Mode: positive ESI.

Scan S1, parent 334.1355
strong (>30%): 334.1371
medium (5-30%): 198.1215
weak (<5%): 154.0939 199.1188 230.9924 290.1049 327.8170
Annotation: Tentative composition C14H21N3NaO5+. Another ion of the same compound would help confirm this. Estimated probability 0.66. tR 25 s.
Assigned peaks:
m/z 334.1371 precursor
m/z 199.1188 C11H16N2Na+
m/z 154.0939 C5H13N3NaO+

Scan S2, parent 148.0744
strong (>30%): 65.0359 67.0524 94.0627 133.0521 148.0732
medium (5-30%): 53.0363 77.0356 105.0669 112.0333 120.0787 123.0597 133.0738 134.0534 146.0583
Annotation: Losses from the precursor: CO to 120.0787. tR 33 s.

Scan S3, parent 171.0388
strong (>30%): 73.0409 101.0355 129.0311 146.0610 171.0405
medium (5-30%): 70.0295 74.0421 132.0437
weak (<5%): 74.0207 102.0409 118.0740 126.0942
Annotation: Low-mass fragments fit 73.0409 C2H5N2O+, 70.0295 C3H4NO+. tR 54 s.

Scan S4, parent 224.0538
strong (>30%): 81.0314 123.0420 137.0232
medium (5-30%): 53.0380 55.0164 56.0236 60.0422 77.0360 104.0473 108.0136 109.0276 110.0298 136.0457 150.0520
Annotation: Composition C10H10NO5+; not identified further. This scan alone may not settle the call. Estimated probability 0.98. tR 72 s.
Assigned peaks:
m/z 137.0232 C7H5O3+ (loss of C3H5NO2)
m/z 123.0420 C7H7O2+
m/z 109.0276 C6H5O2+
m/z 55.0164 C3H3O+
m/z 53.0380 C4H5+

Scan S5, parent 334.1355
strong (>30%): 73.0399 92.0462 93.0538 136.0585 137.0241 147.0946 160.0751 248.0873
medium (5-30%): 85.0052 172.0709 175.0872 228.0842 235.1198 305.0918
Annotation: Low-mass fragments fit 93.0538 C3H9O3+, 73.0399 C2H5N2O+. tR 76 s.

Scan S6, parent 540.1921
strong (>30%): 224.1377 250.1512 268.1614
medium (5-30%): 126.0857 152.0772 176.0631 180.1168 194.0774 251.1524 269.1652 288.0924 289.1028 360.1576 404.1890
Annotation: Tentative composition C25H31N3NaO9+. Another ion of the same compound would help confirm this. Estimated probability 0.73. tR 88 s.
Assigned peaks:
m/z 268.1614 C11H23N3NaO3+
m/z 250.1512 C11H21N3NaO2+
m/z 176.0631 C3H11N3NaO4+

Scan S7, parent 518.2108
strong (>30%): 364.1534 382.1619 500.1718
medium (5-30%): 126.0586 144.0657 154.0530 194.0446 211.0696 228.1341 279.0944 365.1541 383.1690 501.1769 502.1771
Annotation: Ion C25H32N3O9+, likely [M+H]+ of C25H31N3O9; structure open. This scan alone may not settle the call. Estimated probability 0.71. tR 91 s.
Chance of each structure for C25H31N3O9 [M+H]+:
O=C(O)CCC(=O)N(CCCCNC(=O)c1cccc(O)c1O)CCCNC(=O)c1cccc(O)c1O (13%)
other (87%)
Assigned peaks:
m/z 383.1690 C19H27O8+
m/z 364.1534 C22H22NO4+
m/z 228.1341 C10H18N3O3+
m/z 211.0696 C9H11N2O4+
m/z 194.0446 C9H8NO4+
m/z 144.0657 C6H10NO3+

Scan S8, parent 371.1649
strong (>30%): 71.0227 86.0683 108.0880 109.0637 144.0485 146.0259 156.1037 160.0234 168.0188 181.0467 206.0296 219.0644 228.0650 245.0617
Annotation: Low-mass fragments fit 71.0227 C2H3N2O+. tR 91 s.

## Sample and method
Sample origin: Antarctic bacteria
MS platform: Agilent QTOF
Medium: R2YE
Treatment: sodium nitroprusside (SNP)
Data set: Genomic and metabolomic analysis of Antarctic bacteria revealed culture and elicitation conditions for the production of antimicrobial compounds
Tags: Metabolome, Antarctic, Bacteria
MassIVE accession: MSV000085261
